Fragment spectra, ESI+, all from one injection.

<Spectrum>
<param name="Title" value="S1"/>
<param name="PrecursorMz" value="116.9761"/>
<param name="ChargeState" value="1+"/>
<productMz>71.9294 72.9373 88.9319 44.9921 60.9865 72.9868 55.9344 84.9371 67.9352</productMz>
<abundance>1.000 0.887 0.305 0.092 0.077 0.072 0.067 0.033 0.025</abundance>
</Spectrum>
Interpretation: Likely inorganic or metal-containing ion.

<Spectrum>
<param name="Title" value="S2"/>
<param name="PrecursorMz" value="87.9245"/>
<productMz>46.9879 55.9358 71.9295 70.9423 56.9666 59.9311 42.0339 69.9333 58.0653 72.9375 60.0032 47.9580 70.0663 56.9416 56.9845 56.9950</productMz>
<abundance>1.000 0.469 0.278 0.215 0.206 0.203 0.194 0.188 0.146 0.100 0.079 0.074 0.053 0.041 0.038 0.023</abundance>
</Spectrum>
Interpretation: Likely inorganic or metal-containing ion.

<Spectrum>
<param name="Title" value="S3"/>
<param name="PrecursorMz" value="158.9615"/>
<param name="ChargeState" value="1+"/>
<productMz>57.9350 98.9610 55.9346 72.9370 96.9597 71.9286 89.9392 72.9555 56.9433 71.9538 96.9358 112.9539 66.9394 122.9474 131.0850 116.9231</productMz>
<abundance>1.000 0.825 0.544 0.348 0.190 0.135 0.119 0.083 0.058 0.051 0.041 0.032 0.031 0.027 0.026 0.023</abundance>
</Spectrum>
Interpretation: Likely inorganic or metal-containing ion.

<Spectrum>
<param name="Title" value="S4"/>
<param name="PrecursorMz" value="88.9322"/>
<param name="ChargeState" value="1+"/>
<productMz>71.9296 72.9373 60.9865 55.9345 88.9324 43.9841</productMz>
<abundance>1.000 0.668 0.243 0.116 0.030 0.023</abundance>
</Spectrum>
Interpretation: Likely inorganic or metal-containing ion.

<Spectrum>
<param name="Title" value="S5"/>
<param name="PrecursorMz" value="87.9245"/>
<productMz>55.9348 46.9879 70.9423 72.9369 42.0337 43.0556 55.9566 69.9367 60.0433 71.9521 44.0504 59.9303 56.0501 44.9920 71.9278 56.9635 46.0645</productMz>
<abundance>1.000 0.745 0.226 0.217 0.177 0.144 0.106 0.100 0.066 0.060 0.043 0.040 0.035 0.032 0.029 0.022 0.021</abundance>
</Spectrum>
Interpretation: Likely inorganic or metal-containing ion.

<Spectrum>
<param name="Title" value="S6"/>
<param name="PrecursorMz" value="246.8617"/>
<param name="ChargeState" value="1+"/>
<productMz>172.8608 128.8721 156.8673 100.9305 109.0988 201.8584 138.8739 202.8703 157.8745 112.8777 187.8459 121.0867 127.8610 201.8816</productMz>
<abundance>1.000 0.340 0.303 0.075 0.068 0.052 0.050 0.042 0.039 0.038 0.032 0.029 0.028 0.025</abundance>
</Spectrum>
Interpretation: Likely inorganic or metal-containing ion.

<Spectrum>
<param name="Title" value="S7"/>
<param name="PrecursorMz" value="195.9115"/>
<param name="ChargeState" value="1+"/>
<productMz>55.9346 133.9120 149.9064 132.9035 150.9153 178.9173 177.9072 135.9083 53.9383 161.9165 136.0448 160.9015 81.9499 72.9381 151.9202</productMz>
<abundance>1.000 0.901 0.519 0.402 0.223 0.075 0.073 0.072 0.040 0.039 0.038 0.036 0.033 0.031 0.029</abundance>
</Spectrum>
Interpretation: Likely inorganic or metal-containing ion.

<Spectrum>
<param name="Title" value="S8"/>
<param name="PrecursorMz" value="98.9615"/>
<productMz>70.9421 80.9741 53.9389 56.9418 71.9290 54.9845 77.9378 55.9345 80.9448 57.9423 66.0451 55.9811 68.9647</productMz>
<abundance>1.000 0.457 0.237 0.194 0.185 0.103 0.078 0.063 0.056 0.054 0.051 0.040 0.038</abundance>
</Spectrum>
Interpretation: Likely inorganic or metal-containing ion.

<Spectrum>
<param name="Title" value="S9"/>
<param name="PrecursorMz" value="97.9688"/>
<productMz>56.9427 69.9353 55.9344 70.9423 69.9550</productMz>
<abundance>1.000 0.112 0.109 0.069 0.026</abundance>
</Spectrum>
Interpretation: Likely inorganic or metal-containing ion.

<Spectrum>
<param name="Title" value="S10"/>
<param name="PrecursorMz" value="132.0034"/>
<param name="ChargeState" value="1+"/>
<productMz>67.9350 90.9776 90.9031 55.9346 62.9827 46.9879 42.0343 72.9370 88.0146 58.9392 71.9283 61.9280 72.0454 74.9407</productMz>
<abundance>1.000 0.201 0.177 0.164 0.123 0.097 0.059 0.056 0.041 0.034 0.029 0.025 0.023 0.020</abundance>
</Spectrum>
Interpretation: Likely inorganic or metal-containing ion.

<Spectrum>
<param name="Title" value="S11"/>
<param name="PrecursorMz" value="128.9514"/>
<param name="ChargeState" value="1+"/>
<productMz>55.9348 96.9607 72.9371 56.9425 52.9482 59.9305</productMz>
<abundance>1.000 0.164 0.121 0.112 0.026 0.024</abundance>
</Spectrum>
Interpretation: Likely inorganic or metal-containing ion.

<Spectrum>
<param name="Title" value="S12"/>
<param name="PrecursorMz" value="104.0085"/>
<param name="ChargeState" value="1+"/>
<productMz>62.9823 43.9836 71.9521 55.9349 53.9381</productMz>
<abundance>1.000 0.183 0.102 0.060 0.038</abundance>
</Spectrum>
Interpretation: Likely inorganic or metal-containing ion.

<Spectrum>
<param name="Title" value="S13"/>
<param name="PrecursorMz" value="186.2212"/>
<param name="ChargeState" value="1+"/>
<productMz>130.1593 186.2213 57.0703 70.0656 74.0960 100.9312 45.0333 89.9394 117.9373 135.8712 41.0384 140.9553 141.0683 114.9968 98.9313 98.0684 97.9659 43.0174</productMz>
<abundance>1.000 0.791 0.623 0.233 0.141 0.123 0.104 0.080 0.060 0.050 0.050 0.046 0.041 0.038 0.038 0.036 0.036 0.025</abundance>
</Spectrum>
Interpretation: Ion formula probably C12H28N+. The call may need more than this one scan.
Annotated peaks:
186.2213 C12H28N+ (precursor)
130.1593 C8H20N+ (C4H8 lost)
74.0960 C4H12N+
57.0703 C4H9+
41.0384 C3H5+

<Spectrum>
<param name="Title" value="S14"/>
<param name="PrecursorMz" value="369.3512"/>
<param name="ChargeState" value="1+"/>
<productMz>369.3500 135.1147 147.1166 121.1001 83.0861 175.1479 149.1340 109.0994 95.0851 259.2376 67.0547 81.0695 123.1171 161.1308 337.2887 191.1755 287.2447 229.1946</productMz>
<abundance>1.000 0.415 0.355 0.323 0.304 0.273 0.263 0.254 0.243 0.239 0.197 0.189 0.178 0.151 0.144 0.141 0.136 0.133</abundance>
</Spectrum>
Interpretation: The ion is C27H45+.

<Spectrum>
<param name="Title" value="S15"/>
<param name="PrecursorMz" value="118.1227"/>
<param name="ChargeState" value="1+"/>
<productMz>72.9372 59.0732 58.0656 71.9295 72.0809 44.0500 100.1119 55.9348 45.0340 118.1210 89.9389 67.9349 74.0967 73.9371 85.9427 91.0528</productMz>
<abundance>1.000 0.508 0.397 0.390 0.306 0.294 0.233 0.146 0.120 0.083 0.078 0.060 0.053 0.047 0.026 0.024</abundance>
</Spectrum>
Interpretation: The ion is C6H16NO+. Class: Organonitrogen compounds.
Annotated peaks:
118.1210 C6H16NO+ (precursor)
100.1119 C6H14N+ (H2O lost)
74.0967 C4H12N+ (C2H4O lost)
72.0809 C4H10N+ (C2H6O lost)
58.0656 C3H8N+ (C3H8O lost)
45.0340 C2H5O+ (C4H11N lost)
44.0500 C2H6N+ (C4H10O lost)

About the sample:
Organism or sample type: Homo sapiens
Mass spectrometer: 6545 Q-TOF LC/MS
Title: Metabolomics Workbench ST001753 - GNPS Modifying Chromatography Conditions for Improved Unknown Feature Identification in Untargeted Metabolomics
Keywords: GNPS
